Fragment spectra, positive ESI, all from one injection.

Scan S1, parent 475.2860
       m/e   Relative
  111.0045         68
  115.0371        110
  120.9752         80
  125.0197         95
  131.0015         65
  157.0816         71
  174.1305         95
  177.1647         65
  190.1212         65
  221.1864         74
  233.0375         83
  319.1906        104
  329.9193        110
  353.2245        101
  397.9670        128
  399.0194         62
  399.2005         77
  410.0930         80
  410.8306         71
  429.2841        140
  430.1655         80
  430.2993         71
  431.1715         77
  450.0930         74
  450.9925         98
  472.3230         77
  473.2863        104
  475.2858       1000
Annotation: Ion formula probably C28H43O4S+. A better scan would help confirm this. Elutes at 4.7 min.

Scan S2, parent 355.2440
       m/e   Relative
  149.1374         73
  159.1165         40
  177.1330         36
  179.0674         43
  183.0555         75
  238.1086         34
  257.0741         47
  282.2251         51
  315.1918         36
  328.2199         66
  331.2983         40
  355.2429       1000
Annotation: Ion formula probably C18H36NaO5+. Another ion of the same compound would help confirm this. Elutes at 4.8 min.

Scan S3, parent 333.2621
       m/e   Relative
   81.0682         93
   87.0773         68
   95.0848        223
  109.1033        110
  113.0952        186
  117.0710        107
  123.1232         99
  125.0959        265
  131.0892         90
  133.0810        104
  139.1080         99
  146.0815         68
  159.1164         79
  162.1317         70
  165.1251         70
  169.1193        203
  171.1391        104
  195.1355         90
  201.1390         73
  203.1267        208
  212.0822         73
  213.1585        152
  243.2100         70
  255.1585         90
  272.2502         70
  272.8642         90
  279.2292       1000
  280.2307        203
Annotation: Ion formula C18H37O5+; adduct and structure open. A better scan would help confirm this. Elutes at 4.8 min.

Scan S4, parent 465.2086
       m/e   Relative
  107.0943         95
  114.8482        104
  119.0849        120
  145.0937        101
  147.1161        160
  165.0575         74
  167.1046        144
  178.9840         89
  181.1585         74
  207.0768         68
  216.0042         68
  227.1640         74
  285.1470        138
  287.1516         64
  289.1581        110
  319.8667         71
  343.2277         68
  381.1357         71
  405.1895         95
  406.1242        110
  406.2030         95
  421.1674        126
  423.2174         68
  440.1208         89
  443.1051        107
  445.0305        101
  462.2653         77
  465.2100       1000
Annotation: Ion formula probably C22H34NaO9+. A better scan would help confirm this. Elutes at 4.8 min.

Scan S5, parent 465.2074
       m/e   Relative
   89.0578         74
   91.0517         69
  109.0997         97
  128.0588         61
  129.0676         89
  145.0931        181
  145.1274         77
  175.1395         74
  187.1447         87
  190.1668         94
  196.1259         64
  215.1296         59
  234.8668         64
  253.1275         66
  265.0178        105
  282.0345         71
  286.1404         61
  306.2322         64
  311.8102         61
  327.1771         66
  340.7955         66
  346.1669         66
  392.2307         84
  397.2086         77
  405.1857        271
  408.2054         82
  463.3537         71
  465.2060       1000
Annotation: Ion formula probably C22H34NaO9+. A better scan would help confirm this. Elutes at 4.8 min.

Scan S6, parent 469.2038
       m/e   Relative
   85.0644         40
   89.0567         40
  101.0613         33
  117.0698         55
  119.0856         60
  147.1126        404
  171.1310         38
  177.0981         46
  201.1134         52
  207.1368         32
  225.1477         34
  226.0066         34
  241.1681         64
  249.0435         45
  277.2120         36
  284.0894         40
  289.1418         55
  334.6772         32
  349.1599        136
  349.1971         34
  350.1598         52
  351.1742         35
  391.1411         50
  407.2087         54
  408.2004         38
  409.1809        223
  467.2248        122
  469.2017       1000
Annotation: Ion formula probably C21H34NaO10+. Elutes at 4.8 min.

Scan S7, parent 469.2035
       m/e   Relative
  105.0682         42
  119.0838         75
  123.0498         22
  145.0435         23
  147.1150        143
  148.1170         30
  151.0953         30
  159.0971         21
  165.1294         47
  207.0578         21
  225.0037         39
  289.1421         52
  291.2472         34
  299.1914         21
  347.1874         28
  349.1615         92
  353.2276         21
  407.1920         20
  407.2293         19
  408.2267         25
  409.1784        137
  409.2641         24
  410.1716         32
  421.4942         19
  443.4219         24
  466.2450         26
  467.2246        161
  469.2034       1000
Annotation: Ion formula probably C21H34NaO10+. A better scan would help confirm this. Elutes at 4.9 min.

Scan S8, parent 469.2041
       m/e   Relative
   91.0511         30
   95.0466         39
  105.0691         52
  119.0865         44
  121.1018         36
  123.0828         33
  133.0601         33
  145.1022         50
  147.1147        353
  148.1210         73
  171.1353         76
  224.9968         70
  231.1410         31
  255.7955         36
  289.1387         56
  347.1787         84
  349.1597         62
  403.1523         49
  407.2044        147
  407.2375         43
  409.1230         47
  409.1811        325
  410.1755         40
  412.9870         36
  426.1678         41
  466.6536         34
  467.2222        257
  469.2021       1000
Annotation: Ion formula probably C21H34NaO10+. Elutes at 4.9 min.
Peak assignments: 95.0466 = C4H8NaO+; 105.0691 = C8H9+; 121.1018 = C9H13+; 289.1387 = C15H22NaO4+; 349.1597 = C17H26NaO6+; 407.2044 = C20H32NaO7+ loss of CH2O3; 409.1811 = C19H30NaO8+ loss of C2H4O2; 469.2021 = C21H34NaO10+ (precursor)

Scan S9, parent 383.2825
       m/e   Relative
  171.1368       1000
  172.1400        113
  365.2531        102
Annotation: Tentative formulas, best first: C23H35N4O+ 0.32; C20H39N4OS+ 0.10. Elutes at 4.9 min.

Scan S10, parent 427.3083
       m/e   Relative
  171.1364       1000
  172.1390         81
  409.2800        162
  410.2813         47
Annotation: Tentative formulas, best first: C25H39N4O2+ 0.14. Elutes at 4.9 min.

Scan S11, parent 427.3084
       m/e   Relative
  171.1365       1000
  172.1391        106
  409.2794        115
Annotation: Tentative formulas, best first: C25H39N4O2+ 0.18; C22H43N4O2S+ 0.11. Elutes at 4.9 min.

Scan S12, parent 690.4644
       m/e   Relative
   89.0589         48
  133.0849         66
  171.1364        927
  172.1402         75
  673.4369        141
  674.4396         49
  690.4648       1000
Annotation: Ion formula probably C32H68NO14+. A better scan would help confirm this. Elutes at 5.0 min.

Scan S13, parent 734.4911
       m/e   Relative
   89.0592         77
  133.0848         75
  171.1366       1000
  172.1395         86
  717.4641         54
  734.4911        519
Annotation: [M+NH4]+ of C34H68O15, probably CCCCCCCC(=O)OCCOCCOCCOCCOCCOCCOCCOCCOCCOCCOCCOCCOCCO. Likely class: Fatty Acyls. Elutes at 5.0 min.
Peak assignments: 89.0592 = C4H9O2+ (*CCOCCO); 133.0848 = C6H13O3+ (*CCOCCOCCO); 171.1366 = C10H19O2+ (*CCOC(=O)CCCCCCC); 717.4641 = C34H69O15+ loss of NH3; 734.4911 = C34H72NO15+ (precursor)
Structure candidates for C34H68O15 [M+NH4]+, most likely first: CCCCCCCC(=O)OCCOCCOCCOCCOCCOCCOCCOCCOCCOCCOCCOCCOCCO: 0.74; CCCCC(CC)C(=O)OCCOCCOCCOCCOCCOCCOCCOCCOCCOCCOCCOCCOCCO: 0.04; something else: 0.22

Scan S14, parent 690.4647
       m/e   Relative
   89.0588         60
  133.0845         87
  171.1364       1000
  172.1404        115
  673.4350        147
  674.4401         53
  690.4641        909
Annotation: Ion formula probably C32H68NO14+. A better scan would help confirm this. Elutes at 5.0 min.

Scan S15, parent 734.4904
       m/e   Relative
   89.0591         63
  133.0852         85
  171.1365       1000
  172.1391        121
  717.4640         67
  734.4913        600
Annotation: Ion formula probably C34H72NO15+. Another ion of the same compound would help confirm this. Elutes at 5.0 min.

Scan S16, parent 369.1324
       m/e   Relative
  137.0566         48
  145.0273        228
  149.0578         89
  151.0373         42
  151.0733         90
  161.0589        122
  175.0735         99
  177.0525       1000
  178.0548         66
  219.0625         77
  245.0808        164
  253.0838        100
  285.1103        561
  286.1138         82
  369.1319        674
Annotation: Likely formula C21H20O6 ([M+H]+, ion C21H21O6+). A better scan would help confirm this. Elutes at 5.1 min.
Peak assignments: 145.0273 = C9H5O2+; 161.0589 = C10H9O2+; 245.0808 = C14H13O4+; 253.0838 = C16H13O3+; 285.1103 = C17H17O4+ loss of C4H4O2; 369.1319 = C21H21O6+ (precursor)
Structure candidates for C21H20O6 [M+H]+, most likely first: curcumin, COc1cc(C=CC(=O)CC(=O)C=Cc2ccc(O)c(OC)c2)ccc1O: 0.09; COc1ccc(C=CC(=O)CC(=O)C=Cc2cccc(O)c2OC)cc1O: 0.04; 1,7-bis(3-hydroxy-4-methoxyphenyl)hepta-1,6-diene-3,5-dione, COc1ccc(C=CC(=O)CC(=O)C=Cc2ccc(OC)c(O)c2)cc1O: 0.04; COc1ccc(C=CC(O)=CC(=O)C=Cc2ccc(O)c(OC)c2)cc1O: 0.03; something else: 0.80

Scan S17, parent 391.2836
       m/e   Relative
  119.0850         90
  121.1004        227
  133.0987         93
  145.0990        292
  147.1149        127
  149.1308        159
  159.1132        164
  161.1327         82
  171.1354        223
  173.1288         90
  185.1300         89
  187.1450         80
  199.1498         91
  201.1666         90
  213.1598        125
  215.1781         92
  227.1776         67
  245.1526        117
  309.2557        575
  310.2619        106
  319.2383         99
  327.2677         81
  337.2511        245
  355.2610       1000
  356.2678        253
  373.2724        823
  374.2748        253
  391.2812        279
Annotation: Ion formula C24H39O4+; adduct and structure open. Likely class: Steroids and steroid derivatives. A better scan would help confirm this. Elutes at 5.1 min.
Peak assignments: 119.0850 = C9H11+; 121.1004 = C9H13+; 161.1327 = C12H17+; 215.1781 = C16H23+; 227.1776 = C17H23+; 245.1526 = C16H21O2+; 309.2557 = C23H33+ loss of CH6O4; 327.2677 = C23H35O+ loss of CH2O2 + H2O; 337.2511 = C24H33O+ loss of 3 H2O; 355.2610 = C24H35O2+ loss of 2 H2O; 373.2724 = C24H37O3+ loss of H2O; 391.2812 = C24H39O4+ (precursor)
Structure candidates for C24H38O4 [M+H]+, most likely first: 3a,7k-chenodeoxy-cholic-acid, CC(CCC(=O)O)C1CCC2C3C(=O)CC4CC(O)CCC4(C)C3CCC12C: 0.21; 12-Ketolithocholic acid, CC(CCC(=O)O)C1CCC2C3CCC4CC(O)CCC4(C)C3CC(=O)C12C: 0.05; 3beta-Hydroxy-11-oxo-5beta-cholan-24-oic Acid, CC(CCC(=O)O)C1CCC2C3CCC4CC(O)CCC4(C)C3C(=O)CC12C: 0.04; CC(CCC(=O)O)C1CCC2C3CC(=O)C4CC(O)CCC4(C)C3CCC12C: 0.03; something else: 0.67

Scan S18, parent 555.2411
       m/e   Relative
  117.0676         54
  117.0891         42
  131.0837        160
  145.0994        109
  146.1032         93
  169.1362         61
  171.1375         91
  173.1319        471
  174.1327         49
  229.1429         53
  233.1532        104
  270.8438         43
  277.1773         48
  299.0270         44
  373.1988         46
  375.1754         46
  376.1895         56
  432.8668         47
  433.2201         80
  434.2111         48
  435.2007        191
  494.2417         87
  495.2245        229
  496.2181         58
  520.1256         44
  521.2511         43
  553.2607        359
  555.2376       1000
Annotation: Ion formula probably C25H40NaO12+. Another ion of the same compound would help confirm this. Elutes at 5.1 min.
Peak assignments: 171.1375 = C10H19O2+; 173.1319 = C13H17+; 229.1429 = C12H21O4+; 233.1532 = C15H21O2+; 277.1773 = C15H26NaO3+; 375.1754 = C19H28NaO6+; 495.2245 = C25H35O10+ loss of H5NaO2; 555.2376 = C25H40NaO12+ (precursor)

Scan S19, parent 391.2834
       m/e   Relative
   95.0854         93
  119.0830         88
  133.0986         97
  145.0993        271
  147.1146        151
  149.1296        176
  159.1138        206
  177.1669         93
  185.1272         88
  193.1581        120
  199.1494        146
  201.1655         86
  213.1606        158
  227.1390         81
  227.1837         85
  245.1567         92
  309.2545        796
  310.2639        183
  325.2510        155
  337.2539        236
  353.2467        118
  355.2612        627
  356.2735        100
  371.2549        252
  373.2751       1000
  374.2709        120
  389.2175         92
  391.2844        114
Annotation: Ion formula C24H39O4+; adduct and structure open. A better scan would help confirm this. Elutes at 5.1 min.

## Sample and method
Organism or sample type: Homo sapiens
Instrument: maXis
Study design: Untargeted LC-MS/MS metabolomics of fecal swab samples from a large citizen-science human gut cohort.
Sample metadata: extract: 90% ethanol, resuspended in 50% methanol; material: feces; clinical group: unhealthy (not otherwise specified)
Data set: AmericanGut3K dataset
Tags: Fecal
